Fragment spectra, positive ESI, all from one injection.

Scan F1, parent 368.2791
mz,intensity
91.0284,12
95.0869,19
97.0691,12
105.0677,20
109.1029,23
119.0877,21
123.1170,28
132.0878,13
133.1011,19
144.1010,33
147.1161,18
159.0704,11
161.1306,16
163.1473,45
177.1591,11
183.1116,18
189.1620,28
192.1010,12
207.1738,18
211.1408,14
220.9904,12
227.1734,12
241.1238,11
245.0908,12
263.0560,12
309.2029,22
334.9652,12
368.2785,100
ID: Ion formula C21H38NO4+; adduct and structure open. Elutes at 457 s.

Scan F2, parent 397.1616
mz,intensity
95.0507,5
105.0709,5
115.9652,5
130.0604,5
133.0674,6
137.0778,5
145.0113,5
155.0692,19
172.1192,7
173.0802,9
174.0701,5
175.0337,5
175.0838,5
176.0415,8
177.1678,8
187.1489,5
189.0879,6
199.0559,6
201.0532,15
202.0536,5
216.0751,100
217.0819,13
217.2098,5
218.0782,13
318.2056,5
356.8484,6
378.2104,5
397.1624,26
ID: [M+Na]+ of C21H26O6; best candidate, uncertain: C=CCc1cc(OC)c(OC(C)C(O)c2ccc(O)c(OC)c2)c(OC)c1. Elutes at 468 s.
Assigned peaks: 145.0113: C3H6NaO5+; 155.0692: C8H11O3+; 173.0802: C8H13O4+; 189.0879: C10H14NaO2+; 199.0559: C7H12NaO5+ (C14H14O lost); 201.0532: C12H9O3+ (C9H17NaO3 lost); 216.0751: C11H13NaO3+•; 217.0819: C11H14NaO3+ (C10H12O3 lost); 397.1624: C21H26NaO6+ (precursor)
Candidates for C21H26O6 [M+Na]+, with the chance of each: 56% C=CCc1cc(OC)c(OC(C)C(O)c2ccc(O)c(OC)c2)c(OC)c1; 10% C=CCc1cc(OC)c(OC(C)C(O)c2cc(O)cc(OC)c2)c(OC)c1; 34% not listed

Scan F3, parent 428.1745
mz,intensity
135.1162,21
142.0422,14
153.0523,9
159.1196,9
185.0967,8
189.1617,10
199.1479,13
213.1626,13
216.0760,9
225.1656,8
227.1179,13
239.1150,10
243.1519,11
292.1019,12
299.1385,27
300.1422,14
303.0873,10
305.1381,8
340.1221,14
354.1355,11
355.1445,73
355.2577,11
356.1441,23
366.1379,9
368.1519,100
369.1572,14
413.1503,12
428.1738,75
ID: Losses from the precursor: C2H4O2 to 368.1519. Small ions: 135.1162 C10H15+. Elutes at 469 s.

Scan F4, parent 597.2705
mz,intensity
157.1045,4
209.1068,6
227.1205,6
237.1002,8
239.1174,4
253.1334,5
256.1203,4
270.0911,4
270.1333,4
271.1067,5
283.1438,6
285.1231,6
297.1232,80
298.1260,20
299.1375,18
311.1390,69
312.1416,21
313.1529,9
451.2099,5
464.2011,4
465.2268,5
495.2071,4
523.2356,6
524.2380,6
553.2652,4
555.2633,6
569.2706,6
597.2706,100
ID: Ion C34H37N4O6+, likely [M+H]+ of C34H36N4O6; structure open. Likely class: Tetrapyrroles and derivatives. Elutes at 475 s.
Assigned peaks: 209.1068: C14H13N2+; 237.1002: C15H13N2O+; 239.1174: C15H15N2O+; 253.1334: C16H17N2O+; 270.0911: C19H12NO+; 270.1333: C13H20NO5+; 271.1067: C15H15N2O3+; 283.1438: C17H19N2O2+; 285.1231: C16H17N2O3+; 297.1232: C17H17N2O3+; 299.1375: C17H19N2O3+; 311.1390: C18H19N2O3+; 313.1529: C18H21N2O3+; 465.2268: C29H29N4O2+ (C5H8O4 lost); 523.2356: C31H31N4O4+ (C3H6O2 lost); 597.2706: C34H37N4O6+ (precursor)
Candidates for C34H36N4O6 [M+H]+, with the chance of each: 5% C=CC1=C(C)C(C=c2[nH]c(=Cc3[nH]c(C=C4NC(=O)C(C)=C4C=C)c(C)c3CCC(=O)O)c(CCC(=O)OC)c2C)=NC1=O (in silico); 5% C=CC1=C(C)C(C=c2[nH]c(=Cc3[nH]c(C=C4NC(=O)C(C)=C4C=C)c(C)c3CCC(=O)OC)c(CCC(=O)O)c2C)=NC1=O (in silico); 90% not listed

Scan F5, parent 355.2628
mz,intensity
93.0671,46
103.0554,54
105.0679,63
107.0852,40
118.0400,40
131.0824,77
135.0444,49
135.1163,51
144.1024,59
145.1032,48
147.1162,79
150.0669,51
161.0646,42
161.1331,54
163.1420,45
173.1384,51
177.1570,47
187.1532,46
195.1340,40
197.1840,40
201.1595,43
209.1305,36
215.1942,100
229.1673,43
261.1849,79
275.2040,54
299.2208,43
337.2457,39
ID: Best ion formula, uncertain: C24H35O2+. Some main peaks are unassigned, so the spectrum may be mixed. Elutes at 477 s.

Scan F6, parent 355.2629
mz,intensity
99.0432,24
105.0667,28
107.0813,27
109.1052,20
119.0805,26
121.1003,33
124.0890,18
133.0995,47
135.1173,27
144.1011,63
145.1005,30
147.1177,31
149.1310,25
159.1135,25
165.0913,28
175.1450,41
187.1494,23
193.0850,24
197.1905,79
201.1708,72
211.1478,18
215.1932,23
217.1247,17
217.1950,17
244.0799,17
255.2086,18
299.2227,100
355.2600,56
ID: Best ion formula, uncertain: C24H35O2+. Some main peaks are unassigned, so the spectrum may be mixed. Elutes at 478 s.

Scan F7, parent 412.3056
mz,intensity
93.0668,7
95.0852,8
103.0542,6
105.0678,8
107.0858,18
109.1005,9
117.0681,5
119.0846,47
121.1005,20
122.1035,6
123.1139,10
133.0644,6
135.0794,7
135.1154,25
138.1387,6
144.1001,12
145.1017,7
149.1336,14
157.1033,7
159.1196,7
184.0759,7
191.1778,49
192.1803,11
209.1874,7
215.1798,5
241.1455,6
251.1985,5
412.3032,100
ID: Ion C23H42NO5+, likely [M+H]+ of C23H41NO5; structure open. Elutes at 481 s.
Assigned peaks: 95.0852: C7H11+; 103.0542: C8H7+; 107.0858: C8H11+; 109.1005: C8H13+; 119.0846: C9H11+; 121.1005: C9H13+; 133.0644: C9H9O+; 135.0794: C9H11O+; 145.1017: C11H13+; 184.0759: C12H10NO+; 191.1778: C14H23+; 215.1798: C16H23+ (C7H19NO5 lost); 251.1985: C16H27O2+ (C7H15NO3 lost); 412.3032: C23H42NO5+ (precursor)

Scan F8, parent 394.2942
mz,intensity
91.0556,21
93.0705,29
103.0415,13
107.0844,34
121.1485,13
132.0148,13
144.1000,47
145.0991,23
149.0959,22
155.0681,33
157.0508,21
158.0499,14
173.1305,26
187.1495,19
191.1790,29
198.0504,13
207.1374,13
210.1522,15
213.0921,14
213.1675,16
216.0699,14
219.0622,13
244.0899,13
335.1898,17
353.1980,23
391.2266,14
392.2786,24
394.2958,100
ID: Best ion formula, uncertain: C23H40NO4+. This scan alone may not settle the call. Some main peaks are unassigned, so the spectrum may be mixed. Elutes at 487 s.

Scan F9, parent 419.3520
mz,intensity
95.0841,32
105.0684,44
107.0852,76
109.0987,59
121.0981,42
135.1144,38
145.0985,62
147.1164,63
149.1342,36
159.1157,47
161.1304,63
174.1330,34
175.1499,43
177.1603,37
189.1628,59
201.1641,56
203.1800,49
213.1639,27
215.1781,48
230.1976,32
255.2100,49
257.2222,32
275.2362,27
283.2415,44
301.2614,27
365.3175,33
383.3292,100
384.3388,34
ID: Ion formula C27H47O3+; adduct and structure open. This scan alone may not settle the call. Some main peaks are unassigned, so the spectrum may be mixed. Elutes at 488 s.

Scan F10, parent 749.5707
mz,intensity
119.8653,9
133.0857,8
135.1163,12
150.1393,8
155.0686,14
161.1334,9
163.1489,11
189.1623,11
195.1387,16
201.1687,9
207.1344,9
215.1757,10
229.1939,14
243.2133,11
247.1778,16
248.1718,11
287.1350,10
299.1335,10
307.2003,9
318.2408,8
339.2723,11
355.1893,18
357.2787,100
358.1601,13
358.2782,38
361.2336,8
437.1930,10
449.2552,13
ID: Best ion formula, uncertain: C48H77O6+. This scan alone may not settle the call. Elutes at 494 s.

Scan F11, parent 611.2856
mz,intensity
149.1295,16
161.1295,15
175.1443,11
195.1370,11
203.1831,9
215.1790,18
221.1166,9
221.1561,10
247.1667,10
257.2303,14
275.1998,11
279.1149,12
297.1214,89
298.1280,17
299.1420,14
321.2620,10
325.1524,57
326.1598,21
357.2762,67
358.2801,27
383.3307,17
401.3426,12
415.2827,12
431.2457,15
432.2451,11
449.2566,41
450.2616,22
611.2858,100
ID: Unassigned. Elutes at 500 s.

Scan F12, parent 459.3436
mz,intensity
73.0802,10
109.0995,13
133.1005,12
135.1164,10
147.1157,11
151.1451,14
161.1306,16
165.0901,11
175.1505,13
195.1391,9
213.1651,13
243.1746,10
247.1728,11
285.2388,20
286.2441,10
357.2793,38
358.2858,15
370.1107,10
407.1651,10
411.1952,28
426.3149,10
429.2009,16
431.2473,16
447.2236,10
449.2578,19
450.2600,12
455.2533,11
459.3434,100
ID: Small ions: 147.1157 C11H15+, 135.1164 C10H15+, 133.1005 C10H13+. Elutes at 500 s.

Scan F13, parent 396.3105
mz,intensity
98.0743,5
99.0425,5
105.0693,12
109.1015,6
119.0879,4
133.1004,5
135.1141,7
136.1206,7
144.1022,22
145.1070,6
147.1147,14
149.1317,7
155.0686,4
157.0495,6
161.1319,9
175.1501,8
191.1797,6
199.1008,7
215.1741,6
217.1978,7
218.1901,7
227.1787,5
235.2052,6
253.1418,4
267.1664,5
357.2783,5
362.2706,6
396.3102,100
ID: Ion formula C23H42NO4+; adduct and structure open. Elutes at 505 s.

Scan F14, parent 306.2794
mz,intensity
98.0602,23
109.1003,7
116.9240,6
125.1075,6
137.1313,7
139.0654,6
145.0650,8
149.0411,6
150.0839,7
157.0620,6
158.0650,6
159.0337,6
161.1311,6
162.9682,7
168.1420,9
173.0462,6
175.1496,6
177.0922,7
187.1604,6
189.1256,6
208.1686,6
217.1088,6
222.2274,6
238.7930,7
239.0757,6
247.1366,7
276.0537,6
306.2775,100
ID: Best ion formula, uncertain: C20H36NO+. Elutes at 506 s.

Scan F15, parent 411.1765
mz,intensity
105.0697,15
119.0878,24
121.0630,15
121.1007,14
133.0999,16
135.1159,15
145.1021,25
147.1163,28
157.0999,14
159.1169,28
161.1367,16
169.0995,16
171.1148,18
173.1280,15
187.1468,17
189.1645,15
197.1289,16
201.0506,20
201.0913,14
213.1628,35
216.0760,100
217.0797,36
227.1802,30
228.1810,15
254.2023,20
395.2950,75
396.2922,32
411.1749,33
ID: Best ion formula, uncertain: C22H28NaO6+. Elutes at 511 s.
Assigned peaks: 105.0697: C8H9+; 121.0630: C6H10NaO+; 121.1007: C9H13+; 133.0999: C10H13+; 135.1159: C10H15+; 147.1163: C11H15+; 157.0999: C12H13+; 159.1169: C12H15+; 187.1468: C14H19+; 201.0506: C10H10NaO3+; 201.0913: C13H13O2+; 213.1628: C16H21+ (C6H7NaO6 lost); 216.0760: C11H13NaO3+•; 227.1802: C17H23+ (C5H5NaO6 lost); 254.2023: C19H26+•; 411.1749: C22H28NaO6+ (precursor)

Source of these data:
The study covers: Homo sapiens, Rattus norvegicus
Acquired on: maXis
Preparation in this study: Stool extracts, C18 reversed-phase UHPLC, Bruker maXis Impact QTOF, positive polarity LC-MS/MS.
Material: stool
Method: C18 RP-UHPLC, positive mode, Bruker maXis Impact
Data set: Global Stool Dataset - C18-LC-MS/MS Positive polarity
